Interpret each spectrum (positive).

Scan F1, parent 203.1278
strong (>30%): 97.1012 [C7H13+] 107.0856 [C8H11+] 125.0962 [C8H13O+] 139.0516 203.1277 [C10H19O4+ (precursor)]
medium (5-30%): 79.0545 [C6H7+] 83.0857 [C6H11+] 93.0700 [C7H9+] 130.0464 135.0805 [C9H11O+] 148.0569 153.0910 [C9H13O2+] 157.1221 [C9H17O2+] 162.0677
Identity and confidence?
Tentatively COC(=O)CCCCCCCC(=O)O or a related isomer (C10H18O4, [M+H]+). Estimated probability 0.50. Observed at 7.1 min.
Possible structures for C10H18O4 [M+H]+ (probability): COC(=O)CCCCCCCC(=O)O, p=0.34 | Sebacic acid, O=C(O)CCCCCCCCC(=O)O, p=0.10 | not listed, p=0.56

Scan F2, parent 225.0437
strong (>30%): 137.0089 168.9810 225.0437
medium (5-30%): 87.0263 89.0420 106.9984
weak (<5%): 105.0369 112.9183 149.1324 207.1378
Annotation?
Neutral losses: C4H8 to 168.9810. Observed at 7.2 min.

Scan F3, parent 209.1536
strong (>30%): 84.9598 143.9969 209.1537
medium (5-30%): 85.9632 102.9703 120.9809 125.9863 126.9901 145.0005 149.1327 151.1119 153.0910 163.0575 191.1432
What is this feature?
Composition C13H21O2+; not identified further. A better scan would help confirm this. Some main peaks are unassigned, so the spectrum may be mixed. Observed at 7.2 min.

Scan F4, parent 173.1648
strong (>30%): 130.1591 [C8H20N+] 150.0142 173.1649 [C9H21N2O+ (precursor)]
medium (5-30%): 100.0757 [C5H10NO+] 117.1022 [C5H13N2O+] 122.0193 156.1384 [C9H18NO+]
weak (<5%): 132.0035
Identity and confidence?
[M+H]+ of C9H20N2O; best candidate, uncertain: 1,1-dibutylurea, CCCCN(CCCC)C(N)=O. Likely class: Organic carbonic acids and derivatives. Estimated probability 0.52. Observed at 7.2 min.
Possible structures for C9H20N2O [M+H]+ (probability): 1,1-dibutylurea, CCCCN(CCCC)C(N)=O, p=0.52 | not listed, p=0.48

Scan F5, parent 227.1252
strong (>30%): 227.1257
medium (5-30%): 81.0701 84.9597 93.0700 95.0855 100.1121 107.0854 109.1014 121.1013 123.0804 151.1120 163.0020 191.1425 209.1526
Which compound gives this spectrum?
Best ion formula, uncertain: C10H20NaO4+. A better scan would help confirm this. Observed at 7.3 min.

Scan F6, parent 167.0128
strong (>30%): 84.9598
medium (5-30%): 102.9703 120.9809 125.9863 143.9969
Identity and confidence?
Reads as inorganic or metal-containing ion. Estimated probability 0.80. Observed at 7.3 min.

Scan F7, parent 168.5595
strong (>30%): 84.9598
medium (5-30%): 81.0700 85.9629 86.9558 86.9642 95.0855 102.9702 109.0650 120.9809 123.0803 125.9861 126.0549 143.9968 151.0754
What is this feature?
Reads as inorganic or metal-containing ion. A better scan would help confirm this. Estimated probability 0.78. Observed at 7.3 min.

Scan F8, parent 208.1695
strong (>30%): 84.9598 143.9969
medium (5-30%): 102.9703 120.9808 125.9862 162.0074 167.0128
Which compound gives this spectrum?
Best ion formula, uncertain: C13H22NO+. Another ion of the same compound would help confirm this. Some main peaks are unassigned, so the spectrum may be mixed. Observed at 7.4 min.

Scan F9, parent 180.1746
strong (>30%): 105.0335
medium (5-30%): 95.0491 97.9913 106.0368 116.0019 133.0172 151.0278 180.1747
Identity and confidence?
Composition C12H22N+; not identified further. A better scan would help confirm this. Some main peaks are unassigned, so the spectrum may be mixed. Observed at 7.4 min.

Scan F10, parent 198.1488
strong (>30%): 91.0543 [C7H7+] 135.1169 [C10H15+] 152.1435 [C10H18N+] 198.1486 [C11H20NO2+ (precursor)]
medium (5-30%): 81.0702 [C6H9+] 83.0857 [C6H11+] 93.0699 [C7H9+] 95.0856 [C7H11+] 97.0647 [C6H9O+] 107.0856 [C8H11+] 111.1167 [C8H15+] 114.0917 [C6H12NO+] 115.9642 153.1279 [C10H17O+]
Annotation?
Composition C11H20NO2+; not identified further. A better scan would help confirm this. Estimated probability 0.97. Observed at 7.5 min.

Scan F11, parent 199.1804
strong (>30%): 100.0757 [C5H10NO+] 199.1806 [C11H23N2O+ (precursor)]
medium (5-30%): 83.0857 [C6H11+] 97.0077 106.9921 117.1022 [C5H13N2O+] 125.0026 158.0030 176.0135
Annotation?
Ion C11H23N2O+, likely [M+H]+ of C11H22N2O; structure open. Estimated probability 0.78. Observed at 7.5 min.

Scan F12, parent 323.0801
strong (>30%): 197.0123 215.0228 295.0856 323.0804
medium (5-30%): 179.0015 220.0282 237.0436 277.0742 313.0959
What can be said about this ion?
Reads as metal adduct ion. Estimated probability 0.71. Observed at 7.5 min.

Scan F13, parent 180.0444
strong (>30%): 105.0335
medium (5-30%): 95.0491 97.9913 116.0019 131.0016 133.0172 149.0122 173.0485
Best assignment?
Reads as calcium adduct ion (CaC6H10N3O+). A better scan would help confirm this. Estimated probability 0.88. Observed at 7.6 min.

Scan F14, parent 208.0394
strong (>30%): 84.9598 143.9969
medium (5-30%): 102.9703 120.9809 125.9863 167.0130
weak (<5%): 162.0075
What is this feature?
Reads as calcium adduct ion (CaC7H10N3O2+). Estimated probability 0.80. Observed at 7.6 min.

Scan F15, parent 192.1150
strong (>30%): 97.1012 [C7H13+] 139.1118 192.1151 [C9H19ClNO+ (precursor)]
medium (5-30%): 81.0701 [C6H9+] 83.0495 [C5H7O+] 86.0601 [C4H8NO+] 93.0699 [C7H9+] 95.0856 [C7H11+] 97.0649 [C6H9O+] 100.0757 [C5H10NO+] 111.1169 [C8H15+] 121.1012 128.0192 156.1387 [C9H18NO+]
Annotation?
Ion C9H19ClNO+, likely [M+H]+ of C9H18ClNO; structure open. Estimated probability 0.78. Observed at 7.7 min.
Possible structures for C9H18ClNO [M+H]+ (probability): 9-chlorononanamide, NC(=O)CCCCCCCCCl, p=0.44 | not listed, p=0.56

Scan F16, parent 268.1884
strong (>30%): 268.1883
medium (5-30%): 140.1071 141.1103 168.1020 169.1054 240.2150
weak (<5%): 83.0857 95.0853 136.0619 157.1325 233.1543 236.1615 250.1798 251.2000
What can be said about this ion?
Neutral losses: CH4O to 236.1615. Low-mass fragments fit 136.0619 C5H6N5+, 83.0857 C6H11+. Observed at 7.7 min.

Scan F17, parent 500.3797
strong (>30%): 117.0912 [C6H13O2+] 175.1331 [C9H19O3+]
medium (5-30%): 115.0755 [C6H11O2+] 233.1751 [C12H25O4+] 483.3529 [C24H51O9+]
weak (<5%): 99.0806 [C6H11O+]
What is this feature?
Likely PPG (8), CC(O)COC(C)COC(C)COC(C)COC(C)COC(C)COC(C)COC(C)CO (C24H50O9, [M+NH4]+). Likely class: Organooxygen compounds. Estimated probability 0.77. Observed at 7.8 min.
Possible structures for C24H50O9 [M+NH4]+ (probability): PPG (8), CC(O)COC(C)COC(C)COC(C)COC(C)COC(C)COC(C)COC(C)CO, p=0.77 | OCCCOCCCOCCCOCCCOCCCOCCCOCCCOCCCO, p=0.05 | CC(O)COC(C)COC(C)COC(C)COCC(C)OCC(C)OCC(C)OCC(C)O, p=0.04 | not listed, p=0.14

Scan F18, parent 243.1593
strong (>30%): 161.1327 [C12H17+] 179.1433 [C12H19O+] 243.1594 [C13H23O4+ (precursor)]
medium (5-30%): 81.0702 [C6H9+] 95.0856 [C7H11+] 105.0701 [C8H9+] 119.0857 [C9H11+] 123.0805 [C8H11O+] 133.1013 [C10H13+] 137.1326 [C10H17+] 147.1170 [C11H15+] 171.1169 [C13H15+] 189.1276 [C13H17O+] 207.1380 [C13H19O2+]
Best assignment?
Ion C13H23O4+, likely [M+H]+ of C13H22O4; structure open. Likely class: Fatty Acyls. Estimated probability 0.97. Observed at 7.8 min.

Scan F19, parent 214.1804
strong (>30%): 83.0857 [C6H11+] 214.1804 [C12H24NO2+ (precursor)]
medium (5-30%): 95.0858 [C7H11+] 100.1122 [C6H14N+] 132.1020 [C6H14NO2+] 141.0006 149.9408 150.0142
weak (<5%): 81.0700 [C6H9+] 90.0183 97.0648 [C6H9O+] 109.1010 [C8H13+] 126.0913 [C7H12NO+] 161.1328 [C12H17+]
Best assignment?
Ion C12H24NO2+, likely [M+H]+ of C12H23NO2; structure open. Estimated probability 0.86. Observed at 7.8 min.

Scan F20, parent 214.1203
strong (>30%): 83.0857 [C6H11+] 214.1205 [C12H17NNaO+ (precursor)]
medium (5-30%): 81.0700 [C6H9+] 95.0856 [C7H11+] 100.1122 [C6H14N+] 126.0914 [C7H12NO+] 132.1018 141.0005 149.9407 150.0144 161.1329 [C12H17+]
weak (<5%): 90.0187 95.0492 [C6H7O+] 158.0271
Annotation?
Likely DEET, CCN(CC)C(=O)c1cccc(C)c1 (C12H17NO, [M+Na]+). Likely class: Benzene and substituted derivatives. Another ion of the same compound would help confirm this. Estimated probability 0.84. Observed at 7.8 min.

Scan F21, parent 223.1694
strong (>30%): 95.0855 [C7H11+] 107.0858 [C8H11+] 109.1014 [C8H13+] 147.1170 [C11H15+] 149.0235 223.1688 [C14H23O2+ (precursor)]
medium (5-30%): 81.0700 [C6H9+] 85.0650 [C5H9O+] 97.0651 [C6H9O+] 121.1013 [C9H13+] 165.1273 [C11H17O+] 182.1262 199.9966 205.1581 [C14H21O+]
Identity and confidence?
Composition C14H23O2+; not identified further. Estimated probability 1.00. Observed at 7.9 min.

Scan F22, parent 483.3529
strong (>30%): 117.0911 [C6H13O2+] 175.1330 [C9H19O3+]
medium (5-30%): 99.0802 [C6H11O+] 115.0757 [C6H11O2+] 188.7814 233.1754 [C12H25O4+]
Annotation?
[M+H]+ of C24H50O9; best candidate, uncertain: PPG (8), CC(O)COC(C)COC(C)COC(C)COC(C)COC(C)COC(C)COC(C)CO. Likely class: Organooxygen compounds. Estimated probability 0.62. Observed at 7.9 min.
Possible structures for C24H50O9 [M+H]+ (probability): PPG (8), CC(O)COC(C)COC(C)COC(C)COC(C)COC(C)COC(C)COC(C)CO, p=0.62 | CC(O)COC(C)COC(C)COC(C)COCC(C)OCC(C)OCC(C)OCC(C)O, p=0.06 | OCCCOCCCOCCCOCCCOCCCOCCCOCCCOCCCO, p=0.06 | not listed, p=0.26

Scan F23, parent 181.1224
strong (>30%): 181.1225 [C11H17O2+ (precursor)]
medium (5-30%): 95.0856 [C7H11+] 107.0857 [C8H11+] 121.1013 [C9H13+] 123.0806 [C8H11O+] 135.1169 [C10H15+] 140.0684 163.1119 [C11H15O+]
weak (<5%): 93.0699 [C7H9+] 97.9913 116.0019 116.9721 139.0756 [C8H11O2+] 145.1014 [C11H13+]
Which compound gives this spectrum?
Likely Dihydroactinidiolide, CC1(C)CCCC2(C)OC(=O)C=C12 (C11H16O2, [M+H]+). Likely class: Benzofurans. Estimated probability 0.82. Observed at 7.9 min.
Possible structures for C11H16O2 [M+H]+ (probability): Dihydroactinidiolide, CC1(C)CCCC2(C)OC(=O)C=C12, p=0.82 | not listed, p=0.18

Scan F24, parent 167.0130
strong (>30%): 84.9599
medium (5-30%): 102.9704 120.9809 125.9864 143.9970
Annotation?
Reads as inorganic or metal-containing ion. Estimated probability 0.80. Observed at 7.9 min.

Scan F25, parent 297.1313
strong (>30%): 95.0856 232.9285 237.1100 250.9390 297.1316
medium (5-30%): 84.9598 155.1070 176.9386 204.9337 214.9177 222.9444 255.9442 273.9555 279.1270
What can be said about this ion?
Ion C13H22NaO6+, likely [M+Na]+ of C13H22O6; structure open. Some main peaks are unassigned, so the spectrum may be mixed. Observed at 8.0 min.

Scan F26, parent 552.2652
strong (>30%): 87.0443 [C4H7O2+] 155.0704 [C8H11O3+]
medium (5-30%): 105.0546 [C4H9O3+] 173.0807 [C8H13O4+] 191.0917 [C8H15O5+] 241.1076 [C12H17O5+] 259.1187 [C12H19O6+] 277.1284 [C12H21O7+] 345.1549 [C16H25O8+]
weak (<5%): 363.1644 [C16H27O9+]
Which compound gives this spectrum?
Likely CC(O)CC(=O)OC(C)CC(=O)OC(C)CC(=O)OC(C)CC(=O)OC(C)CC(=O)OC(C)CC(=O)O (C24H38O13, [M+NH4]+). Likely class: Carboxylic acids and derivatives. Estimated probability 0.76. Observed at 8.1 min.
Possible structures for C24H38O13 [M+NH4]+ (probability): CC(O)CC(=O)OC(C)CC(=O)OC(C)CC(=O)OC(C)CC(=O)OC(C)CC(=O)OC(C)CC(=O)O, p=0.76 | not listed, p=0.24

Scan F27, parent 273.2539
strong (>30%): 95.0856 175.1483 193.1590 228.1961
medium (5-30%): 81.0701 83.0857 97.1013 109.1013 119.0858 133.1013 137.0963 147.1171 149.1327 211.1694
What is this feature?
Neutral losses: C2H7N to 228.1961. Low-mass fragments fit 109.1013 C8H13+, 97.1013 C7H13+, 95.0856 C7H11+, 83.0857 C6H11+, 81.0701 C6H9+. Ranked ion formulas (unconfirmed): C15H33N2O2+ 0.13. Observed at 8.2 min.

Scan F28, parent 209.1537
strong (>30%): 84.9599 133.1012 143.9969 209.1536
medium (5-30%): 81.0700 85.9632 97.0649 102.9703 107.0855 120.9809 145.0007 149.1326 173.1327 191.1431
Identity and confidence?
Ion C13H21O2+, likely [M+H]+ of C13H20O2; structure open. Some main peaks are unassigned, so the spectrum may be mixed. Observed at 8.2 min.

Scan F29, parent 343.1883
strong (>30%): 83.0857 [C6H11+] 98.9843 [H4O4P+] 101.0962 [C6H13O+] 143.0105 [C2H8O5P+] 243.0994 [C8H20O6P+]
medium (5-30%): 81.0702 [C6H9+] 89.0595 [C4H9O2+] 125.0001 [C2H6O4P+] 187.0372 [C4H12O6P+] 199.0730 [C6H16O5P+] 302.0794
Which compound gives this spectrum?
[M+H]+ of C14H31O7P; best candidate, uncertain: bis(2-butoxyethyl) 2-hydroxyethyl phosphate, CCCCOCCOP(=O)(OCCO)OCCOCCCC. Likely class: Organic phosphoric acids and derivatives. Estimated probability 0.63. Observed at 8.2 min.
Possible structures for C14H31O7P [M+H]+ (probability): bis(2-butoxyethyl) 2-hydroxyethyl phosphate, CCCCOCCOP(=O)(OCCO)OCCOCCCC, p=0.63 | CCCCOCCOCCOP(=O)(O)OCCOCCCC (in silico), p=0.05 | not listed, p=0.32

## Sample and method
Instrument: Q Exactive
Method: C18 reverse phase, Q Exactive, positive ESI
Run type: blank
Project: Lab ETNP 2017 and 2018
Tags: DOM, marine metabolomes
